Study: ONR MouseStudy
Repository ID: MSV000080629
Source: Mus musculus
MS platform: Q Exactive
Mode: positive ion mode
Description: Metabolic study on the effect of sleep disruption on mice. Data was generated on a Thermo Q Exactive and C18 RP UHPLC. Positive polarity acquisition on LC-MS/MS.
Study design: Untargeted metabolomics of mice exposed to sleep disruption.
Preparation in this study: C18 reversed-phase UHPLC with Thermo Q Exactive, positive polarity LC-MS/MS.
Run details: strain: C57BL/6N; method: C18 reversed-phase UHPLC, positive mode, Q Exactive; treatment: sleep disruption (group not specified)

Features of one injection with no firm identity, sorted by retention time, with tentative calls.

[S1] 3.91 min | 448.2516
[55.0547,89] <C4H7+>; [67.0546,99] <C5H7+>; [79.0544,79] <C6H7+>; [81.0701,129] <C6H9+>; [83.0857,144] <C6H11+>; [93.0701,88] <C7H9+>; [95.0856,219] <C7H11+>; [97.1013,299] <C7H13+>; [105.0700,122] <C8H9+>; [107.0856,141] <C8H11+>; [109.1013,116] <C8H13+>; [119.0856,147] <C9H11+>; [121.1011,71] <C9H13+>; [123.0804,566] <C8H11O+>; [125.0961,437] <C8H13O+>; [133.1013,85] <C10H13+>; [135.0806,121] <C9H11O+>; [137.0962,94] <C9H13O+>; [140.0680,153]; [151.0754,384] <C9H11O2+>; [169.0867,73] <C9H13O3+>; [171.1019,126] <C9H15O3+>; [189.1121,425] <C9H17O4+>; [197.1174,96] <C11H17O3+>; [213.1123,107] <C11H17O4+>; [225.1121,604] <C12H17O4+>; [226.1162,90]; [227.1279,1000] <C12H19O4+>; [228.1313,123]; [239.1273,160] <C13H19O4+>; [243.1226,192] <C12H19O5+>; [245.1382,561] <C12H21O5+>; [246.1420,84]; [395.2049,110] <C21H31O7+ (2 H2O + NH3 lost)>; [413.2166,537] <C21H33O8+ (H2O + NH3 lost)>; [414.2213,143]
Identity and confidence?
Tentative composition C21H38NO9+.

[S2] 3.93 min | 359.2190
[67.0546,765] <C5H7+>; [71.0858,439] <C5H11+>; [79.0544,523] <C6H7+>; [81.0701,790] <C6H9+>; [93.0700,760] <C7H9+>; [95.0856,773] <C7H11+>; [97.0648,447] <C6H9O+>; [97.1013,566] <C7H13+>; [99.0804,501] <C6H11O+>; [105.0699,486] <C8H9+>; [107.0491,440] <C7H7O+>; [107.0855,730] <C8H11+>; [109.1012,640] <C8H13+>; [111.0442,391] <C6H7O2+>; [119.0855,409] <C9H11+>; [121.0648,350] <C8H9O+>; [121.1012,405] <C9H13+>; [123.0804,631] <C8H11O+>; [125.0961,1000] <C8H13O+>; [133.1012,451] <C10H13+>; [135.0803,458] <C9H11O+>; [135.1168,393] <C10H15+>; [137.0597,676]; [137.0961,385] <C9H13O+>; [139.0753,470] <C8H11O2+>; [151.0754,456] <C9H11O2+>; [153.0911,403] <C9H13O2+>; [163.1119,445] <C11H15O+>; [167.0702,386] <C9H11O3+>; [189.1121,669] <C9H17O4+>; [191.1064,409] <C12H15O2+>; [227.1279,615] <C12H19O4+>; [297.1840,507]; [305.1741,396]; [307.1893,354]; [359.2200,644] <C20H32NaO4+ precursor>
Which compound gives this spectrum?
Tentative composition C20H32NaO4+. Estimated probability 0.86.
Possible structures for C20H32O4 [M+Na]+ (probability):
- 11% Prostaglandin A1, CCCCCC(O)C=CC1C=CC(=O)C1CCCCCCC(=O)O
- 89% other

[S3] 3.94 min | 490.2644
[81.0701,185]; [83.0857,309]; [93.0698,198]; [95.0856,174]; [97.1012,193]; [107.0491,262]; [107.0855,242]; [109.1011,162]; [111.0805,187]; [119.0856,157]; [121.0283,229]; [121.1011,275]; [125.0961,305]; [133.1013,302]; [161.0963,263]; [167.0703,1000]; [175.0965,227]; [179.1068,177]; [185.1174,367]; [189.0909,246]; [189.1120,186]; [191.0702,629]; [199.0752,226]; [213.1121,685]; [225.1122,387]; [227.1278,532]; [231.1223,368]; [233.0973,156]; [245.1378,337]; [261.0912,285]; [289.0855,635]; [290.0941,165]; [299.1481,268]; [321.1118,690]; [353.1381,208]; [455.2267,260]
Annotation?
Neutral losses: H2O + NH3 to 455.2267. By mass alone: 133.1013 C10H13+, 125.0961 C8H13O+, 121.1011 C9H13+, 119.0856 C9H11+, 109.1011 C8H13+, 107.0855 C8H11+, 97.1012 C7H13+, 95.0856 C7H11+, 93.0698 C7H9+, 83.0857 C6H11+, 81.0701 C6H9+.

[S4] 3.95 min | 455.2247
[55.0547,10] <C4H7+>; [67.0546,12] <C5H7+>; [69.0701,7]; [79.0543,8]; [81.0699,10] <C6H9+>; [83.0857,20] <C6H11+>; [93.0700,12] <C7H9+>; [95.0857,12] <C7H11+>; [97.1012,36] <C7H13+>; [105.0696,9]; [107.0854,18] <C8H11+>; [111.0805,11] <C7H11O+>; [119.0853,10]; [121.1010,9]; [125.0961,69] <C8H13O+>; [126.0993,8]; [133.1011,10] <C10H13+>; [135.0802,10]; [143.1060,6]; [147.1162,6]; [149.0959,7]; [153.0909,8]; [161.0957,8]; [171.1016,21] <C9H15O3+>; [175.0962,7]; [189.1120,61] <C9H17O4+>; [190.1151,7]; [211.0941,242] <C9H16NaO4+>; [212.0978,24]; [245.1383,66] <C12H21O5+>; [246.1419,10]; [267.1200,196] <C12H20NaO5+>; [268.1235,27]; [290.2116,10]; [297.1842,6]; [455.2244,1000] <C21H36NaO9+ precursor>
What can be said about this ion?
Tentative composition C21H36NaO9+.

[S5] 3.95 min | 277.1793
[81.0700,49] <C6H9+>; [93.0699,38] <C7H9+>; [95.0855,70] <C7H11+>; [97.0648,116] <C6H9O+>; [105.0697,21]; [107.0491,33] <C7H7O+>; [107.0855,32] <C8H11+>; [109.0648,272] <C7H9O+>; [109.1011,47] <C8H13+>; [111.0804,73] <C7H11O+>; [119.0855,24]; [121.0648,55] <C8H9O+>; [121.1012,315] <C9H13+>; [122.1045,29]; [123.0804,506] <C8H11O+>; [123.1165,26] <C9H15+>; [124.0838,41]; [131.0855,50] <C10H11+>; [133.1011,19]; [135.0806,20]; [135.1167,30] <C10H15+>; [139.1117,120] <C9H15O+>; [147.1166,32] <C11H15+>; [149.0962,77] <C10H13O+>; [157.1010,44] <C12H13+>; [161.1325,34] <C12H17+>; [167.1066,67] <C10H15O2+>; [171.1169,20]; [173.1325,100] <C13H17+>; [203.1431,29] <C14H19O+ (C3H6O2 lost)>; [213.1637,229] <C16H21+ (CH2O2 + H2O lost)>; [214.1672,52]; [231.1743,635] <C16H23O+ (CH2O2 lost)>; [232.1777,119]; [259.1688,38] <C17H23O2+ (H2O lost)>; [277.1794,1000] <C17H25O3+ precursor>
Best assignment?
Tentatively 13-Keto-8(14)-Podocarpen-18-oic acid, CC1(C(=O)O)CCCC2(C)C3CCC(=O)C=C3CCC12 (C17H24O3, [M+H]+). Estimated probability 0.61.
Possible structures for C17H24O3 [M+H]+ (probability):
- 61% 13-Keto-8(14)-Podocarpen-18-oic acid, CC1(C(=O)O)CCCC2(C)C3CCC(=O)C=C3CCC12
- 4% CC1(C(=O)O)CCC2C(CCC3=CC(=O)CCC32C)C1
- 3% CC(C)=C1CC(C)(C(=O)O)C23CCCC12CC(=O)CC3
- 32% other

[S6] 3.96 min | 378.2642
[59.0488,29]; [67.0536,24]; [81.0689,35]; [93.0688,21]; [95.0844,39]; [107.0856,28]; [109.1011,25]; [121.0648,87] <C8H9O+>; [121.1012,23]; [125.0961,31]; [131.0855,24]; [145.1012,29]; [153.0910,22]; [155.0856,28]; [157.1014,39]; [171.1158,22]; [175.1113,24]; [195.1166,51] <C15H15+>; [211.1485,93]; [251.1791,169] <C19H23+>; [252.1827,46]; [269.1896,280] <C19H25O+>; [270.1927,65]; [279.2309,33]; [297.1842,1000] <C20H25O2+ (C2H11NO2 lost)>; [298.1877,255]; [315.1951,731] <C20H27O3+ (C2H9NO lost)>; [316.1984,172]; [333.2046,27]; [337.1772,38]; [360.2534,46] <C22H34NO3+ (H2O lost)>
Best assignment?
Likely formula C22H32O4 ([M+NH4]+, ion C22H36NO4+). Likely class: Prenol lipids. Estimated probability 0.87.

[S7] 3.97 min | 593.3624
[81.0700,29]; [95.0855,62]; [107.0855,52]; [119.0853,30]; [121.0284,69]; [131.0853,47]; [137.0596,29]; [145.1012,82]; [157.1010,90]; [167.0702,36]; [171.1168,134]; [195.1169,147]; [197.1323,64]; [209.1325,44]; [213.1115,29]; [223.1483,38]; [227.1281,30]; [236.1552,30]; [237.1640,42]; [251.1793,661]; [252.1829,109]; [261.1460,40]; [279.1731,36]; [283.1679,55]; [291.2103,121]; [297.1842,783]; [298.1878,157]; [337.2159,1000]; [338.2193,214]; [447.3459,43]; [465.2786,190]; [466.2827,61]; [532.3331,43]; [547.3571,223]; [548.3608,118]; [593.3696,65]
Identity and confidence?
Possibly a dimer of the ion at 297.1842. Neutral losses: CH2O2 to 547.3571. By mass alone: 171.1168 C13H15+, 157.1010 C12H13+, 145.1012 C11H13+, 107.0855 C8H11+, 95.0855 C7H11+.

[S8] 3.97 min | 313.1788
[81.0700,16]; [95.0855,27]; [107.0855,25]; [131.0855,18]; [143.0854,18]; [145.0647,53] <C10H9O+>; [145.1010,17]; [157.1013,69] <C12H13+>; [159.0805,805] <C11H11O+>; [160.0838,92]; [169.1012,22]; [171.1168,24]; [183.1166,17]; [185.0960,524] <C13H13O+>; [186.0993,80]; [197.0959,56] <C14H13O+>; [211.1117,72] <C15H15O+>; [252.1503,49]; [267.1739,114] <C19H23O+ (CH2O2 lost)>; [268.1773,27]; [313.1790,1000] <C20H25O3+ precursor>
What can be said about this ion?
Likely formula C20H24O3 ([M+H]+, ion C20H25O3+). Likely class: Prenol lipids. Estimated probability 0.82.
Possible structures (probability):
- 9% C=C(C)c1ccc2c(c1)C(=O)CC1C(C)(C(=O)O)CCCC21C as [M+H]+ (in silico)
- 8% 15-Hydroxy-7-oxodehydroabietic acid, CC(C)(O)c1ccc2c(c1)C(=O)CC1C(C)(C(=O)O)CCCC21C as [M+H-H2O]+
- 83% other

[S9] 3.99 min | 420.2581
[55.0547,100] <C4H7+>; [67.0546,196] <C5H7+>; [69.0703,80] <C5H9+>; [81.0701,138] <C6H9+>; [83.0857,266] <C6H11+>; [93.0700,103] <C7H9+>; [95.0855,780] <C7H11+>; [97.1012,316] <C7H13+>; [107.0855,168] <C8H11+>; [109.1011,324] <C8H13+>; [111.0804,144] <C7H11O+>; [119.0856,87] <C9H11+>; [121.1010,94] <C9H13+>; [125.0961,500] <C8H13O+>; [135.0801,79] <C9H11O+>; [141.0910,105] <C8H13O2+>; [155.1068,103] <C9H15O2+>; [157.0858,97] <C8H13O3+>; [159.1019,140] <C8H15O3+>; [167.0703,74] <C9H11O3+>; [171.1019,115] <C9H15O3+>; [173.1177,153] <C9H17O3+>; [175.0966,197] <C8H15O4+>; [189.1122,432] <C9H17O4+>; [213.1122,403] <C11H17O4+>; [215.1280,569] <C11H19O4+>; [216.1313,78]; [227.1279,1000] <C12H19O4+>; [228.1310,128]; [229.1435,344] <C12H21O4+>; [231.1225,285] <C11H19O5+>; [245.1382,620] <C12H21O5+>; [313.1782,78]; [375.1542,89]; [385.2222,754] <C20H33O7+ (H2O + NH3 lost)>; [386.2254,205]
What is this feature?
Tentative composition C20H38NO8+.

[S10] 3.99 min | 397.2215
[55.0547,201] <C4H7+>; [67.0545,244] <C5H7+>; [69.0338,69] <C4H5O+>; [69.0702,81] <C5H9+>; [74.0967,66]; [79.0545,132] <C6H7+>; [81.0701,171] <C6H9+>; [83.0495,60] <C5H7O+>; [83.0856,213] <C6H11+>; [93.0699,154] <C7H9+>; [95.0855,115] <C7H11+>; [97.1012,662] <C7H13+>; [107.0855,341] <C8H11+>; [109.1012,163] <C8H13+>; [111.0805,60] <C7H11O+>; [123.0802,61] <C8H11O+>; [125.0961,1000] <C8H13O+>; [133.1013,78] <C10H13+>; [135.0803,172] <C9H11O+>; [153.0909,196] <C9H13O2+>; [167.1065,83] <C10H15O2+>; [171.1015,182] <C9H15O3+>; [181.1228,67] <C11H17O2+>; [189.1120,787] <C9H17O4+>; [190.1148,64]; [209.1157,61]; [227.1276,684] <C12H19O4+>; [228.1311,74]; [245.1375,212] <C12H21O5+>; [271.1692,60] <C18H23O2+>; [317.1738,63] <C19H25O4+ (C2H8O3 lost)>; [337.1765,98]; [355.1873,119]; [357.2039,117]; [363.1800,62] <C20H27O6+ (CH6O lost)>; [397.2210,895] <C21H33O7+ precursor>
What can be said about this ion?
Tentative composition C21H33O7+. Another ion of the same compound would help confirm this. Estimated probability 0.89.

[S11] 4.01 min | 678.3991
[185.0960,76] <C13H13O+>; [203.1064,191] <C13H15O2+>; [204.1100,23]; [313.1790,331] <C20H25O3+>; [314.1823,69]; [331.1899,1000] <C20H27O4+>; [332.1933,198]; [347.1828,20]; [349.1985,118]
What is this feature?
Tentative composition C40H56NO8+. Another ion of the same compound would help confirm this. Estimated probability 0.87.

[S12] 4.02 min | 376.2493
[67.0546,255] <C5H7+>; [79.0543,169] <C6H7+>; [81.0701,354] <C6H9+>; [83.0857,256] <C6H11+>; [93.0699,283] <C7H9+>; [95.0855,468] <C7H11+>; [97.1011,355] <C7H13+>; [99.0805,157] <C6H11O+>; [107.0856,468] <C8H11+>; [109.1013,364] <C8H13+>; [111.0804,208] <C7H11O+>; [121.1010,192] <C9H13+>; [123.0805,267] <C8H11O+>; [125.0961,654] <C8H13O+>; [133.1011,271] <C10H13+>; [135.0804,204] <C9H11O+>; [137.0959,301] <C9H13O+>; [139.1117,177] <C9H15O+>; [149.0962,247] <C10H13O+>; [151.0754,283] <C9H11O2+>; [151.1114,188] <C10H15O+>; [153.0911,417] <C9H13O2+>; [155.1069,257] <C9H15O2+>; [167.1068,294] <C10H15O2+>; [169.0861,174] <C9H13O3+>; [171.1017,528] <C9H15O3+>; [173.1172,171] <C9H17O3+>; [175.0969,177] <C8H15O4+>; [179.1066,190] <C11H15O2+>; [185.1174,203] <C10H17O3+>; [187.0968,173] <C9H15O4+>; [189.1120,751] <C9H17O4+>; [203.1066,404] <C13H15O2+>; [313.1784,217] <C20H25O3+ (C2H9NO lost)>; [331.1896,1000] <C20H27O4+ (C2H7N lost)>; [332.1931,193]
What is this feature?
Likely formula C22H30O4 ([M+NH4]+, ion C22H34NO4+). A better scan would help confirm this. Estimated probability 0.74.

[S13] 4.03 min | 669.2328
[91.0542,54] <C7H7+>; [119.0493,104] <C8H7O+>; [121.0284,167] <C7H5O2+>; [137.0595,61]; [147.0437,54] <C9H7O2+>; [151.0751,70] <C9H11O2+>; [167.0703,105] <C9H11O3+>; [179.0703,47] <C10H11O3+>; [187.0756,59] <C12H11O2+>; [191.0702,117] <C11H11O3+>; [259.0747,50] <C18H11O2+>; [261.0911,65] <C18H13O2+>; [273.0910,103] <C19H13O2+>; [276.0775,72]; [277.0844,49] <C18H13O3+>; [289.0860,84] <C19H13O3+>; [290.0930,105] <C19H14O3+•>; [291.1007,171] <C19H15O3+>; [301.0853,136] <C20H13O3+>; [304.0736,51]; [309.1109,147] <C19H17O4+>; [319.0961,1000] <C20H15O4+>; [320.1012,277]; [321.1120,332] <C20H17O4+>; [321.1464,61]; [322.1171,85]; [337.1071,54] <C20H17O5+>; [339.1571,170]; [340.1272,47]; [341.2667,107]; [351.1230,373] <C21H19O5+>; [351.2145,142]; [352.1285,152]; [352.2193,52]; [353.1726,130]; [353.2296,157]
Identity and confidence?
Tentative composition C38H37O11+. Estimated probability 0.67.

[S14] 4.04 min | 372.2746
[55.0547,136] <C4H7+>; [67.0546,214] <C5H7+>; [71.0858,104] <C5H11+>; [79.0544,127] <C6H7+>; [81.0700,219] <C6H9+>; [83.0856,160] <C6H11+>; [93.0700,161] <C7H9+>; [95.0855,204] <C7H11+>; [97.1012,268] <C7H13+>; [105.0698,132] <C8H9+>; [107.0491,169] <C7H7O+>; [107.0855,239] <C8H11+>; [109.1012,282] <C8H13+>; [119.0856,193] <C9H11+>; [121.0284,170] <C7H5O2+>; [121.1012,125] <C9H13+>; [123.0805,110] <C8H11O+>; [125.0961,322] <C8H13O+>; [131.0855,109] <C10H11+>; [133.1011,150] <C10H13+>; [137.0962,107] <C9H13O+>; [149.0963,110] <C10H13O+>; [153.0912,101] <C9H13O2+>; [155.1068,152] <C9H15O2+>; [161.0962,134] <C11H13O+>; [167.0704,119] <C9H11O3+>; [169.0866,122] <C9H13O3+>; [173.1172,118] <C9H17O3+>; [179.1066,197] <C11H15O2+>; [189.1119,275] <C9H17O4+>; [203.1067,512] <C13H15O2+>; [291.1946,188] <C18H27O3+ (C2H11NO2 lost)>; [331.1898,1000]; [332.1935,248]; [339.1221,127]; [355.1876,228]
What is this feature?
Likely formula C20H34O5 ([M+NH4]+, ion C20H38NO5+). A better scan would help confirm this. Estimated probability 0.80.
Possible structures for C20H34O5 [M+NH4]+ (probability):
- 30% 13,14-dihydro-15-keto-PGF2alpha (LMFA03010027), CCCCCC(=O)CCC1C(O)CC(O)C1CC=CCCCC(=O)O
- 70% other

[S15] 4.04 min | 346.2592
[55.0547,94] <C4H7+>; [67.0545,152] <C5H7+>; [71.0858,144] <C5H11+>; [79.0544,97] <C6H7+>; [81.0336,219] <C5H5O+>; [81.0700,170] <C6H9+>; [83.0856,271] <C6H11+>; [93.0699,133] <C7H9+>; [95.0491,193] <C6H7O+>; [95.0855,125] <C7H11+>; [97.1012,197] <C7H13+>; [99.0804,167] <C6H11O+>; [107.0855,158] <C8H11+>; [109.1012,163] <C8H13+>; [111.0804,113] <C7H11O+>; [119.0855,91] <C9H11+>; [121.1011,109] <C9H13+>; [125.0960,238] <C8H13O+>; [133.1011,90] <C10H13+>; [139.1117,143] <C9H15O+>; [147.1167,90] <C11H15+>; [149.0961,93] <C10H13O+>; [153.0910,113] <C9H13O2+>; [157.1223,195] <C9H17O2+>; [163.1117,241] <C11H15O+>; [173.1175,116] <C9H17O3+>; [175.1116,121] <C12H15O+>; [189.1120,187] <C9H17O4+>; [193.1222,486]; [195.1379,87]; [211.1328,1000]; [212.1362,137]; [275.2001,188] <C18H27O2+ (H9NO3 lost)>; [293.2104,948] <C18H29O3+ (2 H2O + NH3 lost)>; [294.2137,227]; [311.2207,211] <C18H31O4+ (H2O + NH3 lost)>
What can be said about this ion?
Likely formula C18H32O5 ([M+NH4]+, ion C18H36NO5+). Estimated probability 0.98.

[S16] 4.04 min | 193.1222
[55.0547,73] <C4H7+>; [56.9652,62]; [58.0656,142]; [67.0546,148] <C5H7+>; [69.0703,57] <C5H9+>; [79.0544,179] <C6H7+>; [81.0336,777] <C5H5O+>; [81.0700,171] <C6H9+>; [83.0856,176] <C6H11+>; [91.0542,205] <C7H7+>; [93.0699,187] <C7H9+>; [95.0491,362] <C6H7O+ (C6H10O lost)>; [95.0856,74] <C7H11+ (C5H6O2 lost)>; [105.0699,617] <C8H9+ (C4H8O2 lost)>; [106.0731,53]; [107.0492,104] <C7H7O+ (C5H10O lost)>; [107.0853,56] <C8H11+ (C4H6O2 lost)>; [109.1013,53] <C8H13+ (C4H4O2 lost)>; [115.0543,77] <C9H7+ (C3H10O2 lost)>; [119.0856,158] <C9H11+ (C3H6O2 lost)>; [121.1010,55] <C9H13+ (C3H4O2 lost)>; [129.0698,109] <C10H9+ (C2H8O2 lost)>; [131.0856,115] <C10H11+ (C2H6O2 lost)>; [133.0647,732] <C9H9O+ (C3H8O lost)>; [133.1010,278] <C10H13+ (C2H4O2 lost)>; [134.0680,80]; [135.0439,471] <C8H7O2+ (C4H10 lost)>; [147.0804,66] <C10H11O+ (C2H6O lost)>; [147.1167,260] <C11H15+ (CH2O2 lost)>; [149.0964,56] <C10H13O+ (C2H4O lost)>; [157.1012,136] <C12H13+ (2 H2O lost)>; [161.0597,1000]; [162.0630,123]; [175.1117,152] <C12H15O+ (H2O lost)>; [175.1480,85]; [193.1223,285] <C12H17O2+ precursor>
What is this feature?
The ion is C12H17O2+. Estimated probability 0.99.
